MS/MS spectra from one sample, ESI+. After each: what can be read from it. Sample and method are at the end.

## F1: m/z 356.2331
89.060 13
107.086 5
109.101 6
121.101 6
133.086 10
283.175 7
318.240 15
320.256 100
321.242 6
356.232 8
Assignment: Losses from the precursor: HCl to 320.256. Small ions: 133.086 C6H13O3+, 121.101 C9H13+, 109.101 C8H13+, 89.060 C4H9O2+. RT = 629 s

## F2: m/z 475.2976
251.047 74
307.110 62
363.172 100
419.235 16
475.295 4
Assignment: Losses from the precursor: C4H8 to 419.235. [M+H]+ of C28H43O4P; best candidate, uncertain: bis(2,4-ditert-butylphenyl) hydrogen phosphate, CC(C)(C)c1ccc(OP(=O)(O)Oc2ccc(C(C)(C)C)cc2C(C)(C)C)c(C(C)(C)C)c1. Likely class: Organic phosphoric acids and derivatives. RT = 570 s.
Ranked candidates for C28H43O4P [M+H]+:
- bis(2,4-ditert-butylphenyl) hydrogen phosphate, CC(C)(C)c1ccc(OP(=O)(O)Oc2ccc(C(C)(C)C)cc2C(C)(C)C)c(C(C)(C)C)c1 0.59
- not listed 0.41

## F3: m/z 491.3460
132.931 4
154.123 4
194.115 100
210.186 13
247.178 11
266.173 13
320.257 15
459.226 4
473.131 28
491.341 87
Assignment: Candidate ion formulas, none certain: C26H48N2NaO5+ (66% of fragment height). RT = 601 s

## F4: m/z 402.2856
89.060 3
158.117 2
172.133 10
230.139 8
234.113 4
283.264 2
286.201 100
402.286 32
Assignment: Fragment formulas: 286.201 C15H28NO4+, 230.139 C11H20NO4+, 172.133 C9H18NO2+. Ion formula probably C21H40NO6+. RT = 570 s

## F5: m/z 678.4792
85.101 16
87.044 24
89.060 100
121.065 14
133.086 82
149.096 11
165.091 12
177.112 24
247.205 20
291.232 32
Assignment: Tentatively CCCCCCCCCc1ccc(OCCOCCOCCOCCOCCOCCOCCOCCOCCOCCO)cc1 or a related isomer (C35H64O11, [M+NH4]+). Likely class: Phenol ethers. RT = 640 s.
Ranked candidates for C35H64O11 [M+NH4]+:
- CCCCCCCCCc1ccc(OCCOCCOCCOCCOCCOCCOCCOCCOCCOCCO)cc1 0.18
- CCCCCCC(C)(C)c1ccc(OCCOCCOCCOCCOCCOCCOCCOCCOCCOCCO)cc1 0.14
- CC(C)CC(C)CC(C)c1ccc(OCCOCCOCCOCCOCCOCCOCCOCCOCCOCCO)cc1 0.06
- not listed 0.62

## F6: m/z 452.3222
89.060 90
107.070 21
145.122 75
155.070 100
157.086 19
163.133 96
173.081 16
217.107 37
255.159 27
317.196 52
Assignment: Likely Bis[2-(2-butoxyethoxy)ethyl] hexandioate, CCCCOCCOCCOC(=O)CCCCC(=O)OCCOCCOCCCC (C22H42O8, [M+NH4]+). RT = 621 s.
Ranked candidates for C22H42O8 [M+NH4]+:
- Bis[2-(2-butoxyethoxy)ethyl] hexandioate, CCCCOCCOCCOC(=O)CCCCC(=O)OCCOCCOCCCC 0.77
- not listed 0.23

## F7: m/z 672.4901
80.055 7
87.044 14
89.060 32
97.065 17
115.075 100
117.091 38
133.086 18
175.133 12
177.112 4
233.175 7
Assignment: C33H70NO12+; most likely C33H66O12 as [M+NH4]+. No structure assigned. RT = 585 s.
Ranked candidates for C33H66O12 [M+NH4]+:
- CC(O)COC(C)COC(C)COC(C)COC(C)COC(C)COC(C)COC(C)COC(C)COC(C)COCC1CO1 (in silico) 0.13
- not listed 0.87

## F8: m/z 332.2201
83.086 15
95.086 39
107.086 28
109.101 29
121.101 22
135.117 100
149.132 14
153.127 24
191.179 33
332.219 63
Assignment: Ion formula probably C18H31NNaO3+. This ion alone may not settle the call. RT = 580 s

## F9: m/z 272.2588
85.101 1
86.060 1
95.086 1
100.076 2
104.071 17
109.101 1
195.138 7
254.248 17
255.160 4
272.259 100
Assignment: Losses from the precursor: H2O to 254.248. C16H34NO2+; most likely C16H33NO2 as [M+H]+. No structure assigned. RT = 545 s.
Ranked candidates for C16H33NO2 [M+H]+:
- 2-(Dodecyldimethylammonio)acetate, CCCCCCCCCCCC[N+](C)(C)CC(=O)[O-] 0.45
- 4-dodecyl-4-oxidomorpholin-4-ium, CCCCCCCCCCCC[N+]1([O-])CCOCC1 0.06
- not listed 0.49

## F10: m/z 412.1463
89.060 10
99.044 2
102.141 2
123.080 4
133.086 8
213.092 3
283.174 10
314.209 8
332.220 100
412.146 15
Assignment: Small ions: 133.086 C6H13O3+, 89.060 C4H9O2+. RT = 567 s

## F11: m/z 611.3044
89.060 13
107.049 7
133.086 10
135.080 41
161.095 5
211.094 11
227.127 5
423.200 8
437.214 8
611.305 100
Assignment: Ion formula probably C29H48NaO12+. RT = 567 s

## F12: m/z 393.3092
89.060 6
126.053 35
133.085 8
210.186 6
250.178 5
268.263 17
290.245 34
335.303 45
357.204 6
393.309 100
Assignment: Fragment formulas: 335.303 C19H40N2NaO+, 290.245 C17H33NNaO+, 268.263 C17H34NO+, 126.053 C4H9NNaO2+. [M+Na]+ of C21H42N2O3; probably Myristamidopropyl betaine, CCCCCCCCCCCCCC(=O)NCCC[N+](C)(C)CC(=O)[O-] or a near isomer. Likely class: Carboxylic acids and derivatives. RT = 578 s.
Ranked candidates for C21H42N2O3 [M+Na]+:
- Myristamidopropyl betaine, CCCCCCCCCCCCCC(=O)NCCC[N+](C)(C)CC(=O)[O-] 0.70
- not listed 0.30

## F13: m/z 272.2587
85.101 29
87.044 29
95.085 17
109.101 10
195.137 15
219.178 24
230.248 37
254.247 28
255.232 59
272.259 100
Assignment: Losses from the precursor: NH3 to 255.232, H2O to 254.247, C2H2O to 230.248. Peaks explained: 255.232 C16H31O2+, 230.248 C14H32NO+, 87.044 C4H7O2+. Tentatively Myristoyl Ethanolamide, CCCCCCCCCCCCCC(=O)NCCO or a related isomer (C16H33NO2, [M+H]+). RT = 629 s.
Ranked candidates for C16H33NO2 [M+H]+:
- Myristoyl Ethanolamide, CCCCCCCCCCCCCC(=O)NCCO 0.12
- not listed 0.88

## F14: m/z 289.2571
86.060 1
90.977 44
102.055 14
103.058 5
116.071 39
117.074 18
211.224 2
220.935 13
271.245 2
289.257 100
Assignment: Composition C16H34NO3+; not identified further. What was isolated is the M+1 isotope of that ion. RT = 541 s

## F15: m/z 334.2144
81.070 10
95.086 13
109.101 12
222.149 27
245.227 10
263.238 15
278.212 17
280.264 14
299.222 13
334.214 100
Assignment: Composition C18H33KNO2+; not identified further. This ion alone may not settle the call. RT = 620 s

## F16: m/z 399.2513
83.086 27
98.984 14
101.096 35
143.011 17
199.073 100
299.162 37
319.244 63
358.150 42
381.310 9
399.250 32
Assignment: Peaks explained: 299.162 C12H28O6P+, 199.073 C6H16O5P+, 101.096 C6H13O+, 83.086 C6H11+. Likely Tri(butoxyethyl)phosphate, CCCCOCCOP(=O)(OCCOCCCC)OCCOCCCC (C18H39O7P, [M+H]+). Likely class: Organic phosphoric acids and derivatives. RT = 633 s.
Ranked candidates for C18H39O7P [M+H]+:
- Tri(butoxyethyl)phosphate, CCCCOCCOP(=O)(OCCOCCCC)OCCOCCCC 0.76
- tris(6-hydroxyhexyl) phosphate, O=P(OCCCCCCO)(OCCCCCCO)OCCCCCCO 0.04
- not listed 0.20

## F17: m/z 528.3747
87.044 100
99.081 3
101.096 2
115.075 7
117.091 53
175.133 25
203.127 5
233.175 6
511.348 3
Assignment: C25H54NO10+; most likely C25H50O10 as [M+NH4]+. No structure assigned. RT = 553 s

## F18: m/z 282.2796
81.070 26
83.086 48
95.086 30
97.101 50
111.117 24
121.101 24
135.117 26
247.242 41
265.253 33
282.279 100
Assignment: Losses from the precursor: NH3 to 265.253, H2O + NH3 to 247.242. Tentatively the lipid FA 18:1 amide (C18H35NO, [M+H]+). RT = 621 s

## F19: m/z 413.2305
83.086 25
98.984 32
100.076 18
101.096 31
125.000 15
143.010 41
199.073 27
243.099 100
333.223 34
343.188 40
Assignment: Fragments: 243.099 C8H20O6P+, 143.010 C2H8O5P+. C18H38O8P+; most likely C18H37O8P as [M+H]+. No structure assigned. Likely class: Organic phosphoric acids and derivatives. RT = 565 s.
Ranked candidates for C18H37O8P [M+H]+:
- bis(2-butoxyethyl) 2-(4-oxobutoxy)ethyl phosphate, CCCCOCCOP(=O)(OCCOCCCC)OCCOCCCC=O 0.07
- CCCCOCCOP(=O)(OCCOCCCC)OCCOCCC(C)=O (in silico) 0.07
- not listed 0.86

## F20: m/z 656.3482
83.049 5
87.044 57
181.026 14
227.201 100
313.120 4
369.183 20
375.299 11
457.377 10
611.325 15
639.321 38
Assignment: Losses from the precursor: NH3 to 639.321, CH3NO to 611.325. Small ions: 87.044 C4H7O2+. Candidate ion formulas, none certain: C33H56NO8P2+ (97% of fragment height). RT = 652 s

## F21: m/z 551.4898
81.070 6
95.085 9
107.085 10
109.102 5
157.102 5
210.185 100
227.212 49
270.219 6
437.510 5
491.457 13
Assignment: Small ions: 157.102 C12H13+, 109.102 C8H13+, 107.085 C8H11+, 95.085 C7H11+, 81.070 C6H9+. Candidate ion formulas, none certain: C32H63N4O3+ (76% of fragment height). RT = 675 s

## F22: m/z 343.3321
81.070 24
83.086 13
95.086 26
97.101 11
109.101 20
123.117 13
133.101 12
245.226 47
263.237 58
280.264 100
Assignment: Small ions: 123.117 C9H15+, 109.101 C8H13+, 95.086 C7H11+, 83.086 C6H11+, 81.070 C6H9+. Candidate ion formulas, none certain: C20H43N2O2+ (82% of fragment height). RT = 609 s

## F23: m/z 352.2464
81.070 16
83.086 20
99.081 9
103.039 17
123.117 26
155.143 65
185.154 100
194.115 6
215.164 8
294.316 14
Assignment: Small ions: 155.143 C10H19O+, 123.117 C9H15+, 103.039 C4H7O3+, 83.086 C6H11+, 81.070 C6H9+. RT = 648 s

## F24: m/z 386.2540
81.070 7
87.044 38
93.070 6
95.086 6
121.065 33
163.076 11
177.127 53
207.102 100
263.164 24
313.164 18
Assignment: Assigned ions: 207.102 C12H15O3+, 177.127 C12H17O+, 121.065 C8H9O+, 87.044 C4H7O2+. Likely Cc1cc(CCC(=O)OCCOCCOCCO)cc(C(C)(C)C)c1O (C20H32O6, [M+NH4]+). Likely class: Benzene and substituted derivatives. RT = 602 s.
Ranked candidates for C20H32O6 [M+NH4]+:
- Cc1cc(CCC(=O)OCCOCCOCCO)cc(C(C)(C)C)c1O 0.78
- not listed 0.22

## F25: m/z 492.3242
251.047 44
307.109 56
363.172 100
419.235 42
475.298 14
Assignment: Losses from the precursor: NH3 to 475.298. [M+NH4]+ of C28H43O4P; best candidate, uncertain: bis(2,4-ditert-butylphenyl) hydrogen phosphate, CC(C)(C)c1ccc(OP(=O)(O)Oc2ccc(C(C)(C)C)cc2C(C)(C)C)c(C(C)(C)C)c1. Likely class: Organic phosphoric acids and derivatives. RT = 576 s.
Ranked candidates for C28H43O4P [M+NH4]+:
- bis(2,4-ditert-butylphenyl) hydrogen phosphate, CC(C)(C)c1ccc(OP(=O)(O)Oc2ccc(C(C)(C)C)cc2C(C)(C)C)c(C(C)(C)C)c1 0.64
- bis(2,6-ditert-butylphenyl) hydrogen phosphate, CC(C)(C)c1cccc(C(C)(C)C)c1OP(=O)(O)Oc1c(C(C)(C)C)cccc1C(C)(C)C 0.04
- bis(3,5-ditert-butylphenyl) hydrogen phosphate, CC(C)(C)c1cc(OP(=O)(O)Oc2cc(C(C)(C)C)cc(C(C)(C)C)c2)cc(C(C)(C)C)c1 0.03
- not listed 0.29

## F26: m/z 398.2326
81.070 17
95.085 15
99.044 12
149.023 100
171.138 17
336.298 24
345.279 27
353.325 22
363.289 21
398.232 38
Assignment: Ion formula probably C24H32NO4+. RT = 660 s

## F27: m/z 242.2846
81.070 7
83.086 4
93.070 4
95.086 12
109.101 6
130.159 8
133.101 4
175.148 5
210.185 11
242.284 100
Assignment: Ion formula probably C16H36N+. RT = 561 s

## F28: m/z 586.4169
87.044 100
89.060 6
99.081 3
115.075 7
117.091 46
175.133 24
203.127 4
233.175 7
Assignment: Fragments: 117.091 C6H13O2+, 87.044 C4H7O2+. Ion formula probably C28H60NO11+. RT = 579 s

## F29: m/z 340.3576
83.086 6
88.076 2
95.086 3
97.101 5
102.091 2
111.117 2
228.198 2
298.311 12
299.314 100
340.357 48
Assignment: Losses from the precursor: C3H6 to 298.311. Ion formula probably C22H46NO+. RT = 684 s

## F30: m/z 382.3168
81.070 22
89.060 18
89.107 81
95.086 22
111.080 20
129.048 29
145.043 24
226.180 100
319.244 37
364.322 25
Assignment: Composition C19H44NO6+; not identified further. This scan alone may not settle the call. RT = 604 s

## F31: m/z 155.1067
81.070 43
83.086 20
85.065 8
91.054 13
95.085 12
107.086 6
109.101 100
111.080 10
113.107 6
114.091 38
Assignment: Losses from the precursor: CH2O2 to 109.101, C2H4O2 to 95.085. Peaks explained: 109.101 C8H13+, 81.070 C6H9+. C9H15O2+; most likely C9H14O2 as [M+H]+. No structure assigned. RT = 647 s.
Ranked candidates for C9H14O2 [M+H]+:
- 3-ethyl-2-ethylidenepentanedial, CC=C(C=O)C(CC)CC=O 0.06
- 5,5-dimethyl-3-methylideneoxepan-2-one, C=C1CC(C)(C)CCOC1=O 0.03
- 3-methylidene-4-propan-2-yloxan-2-one, C=C1C(=O)OCCC1C(C)C 0.03
- not listed 0.88

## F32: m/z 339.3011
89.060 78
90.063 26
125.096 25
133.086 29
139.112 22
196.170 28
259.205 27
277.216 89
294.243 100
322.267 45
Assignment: Losses from the precursor: C2H7N to 294.243. Ion formula probably C20H39N2O2+. The call may need more than this one scan. RT = 601 s

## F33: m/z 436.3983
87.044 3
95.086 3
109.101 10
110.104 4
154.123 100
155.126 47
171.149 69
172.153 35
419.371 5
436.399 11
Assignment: Small ions: 171.149 C9H19N2O+, 154.123 C9H16NO+, 109.101 C8H13+. RT = 660 s

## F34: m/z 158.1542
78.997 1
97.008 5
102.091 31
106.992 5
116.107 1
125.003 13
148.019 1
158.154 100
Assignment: Losses from the precursor: C4H8 to 102.091. C9H20NO+; most likely C9H19NO as [M+H]+. No structure assigned. RT = 492 s

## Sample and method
MS platform: Q Exactive
Run type: blank
Method: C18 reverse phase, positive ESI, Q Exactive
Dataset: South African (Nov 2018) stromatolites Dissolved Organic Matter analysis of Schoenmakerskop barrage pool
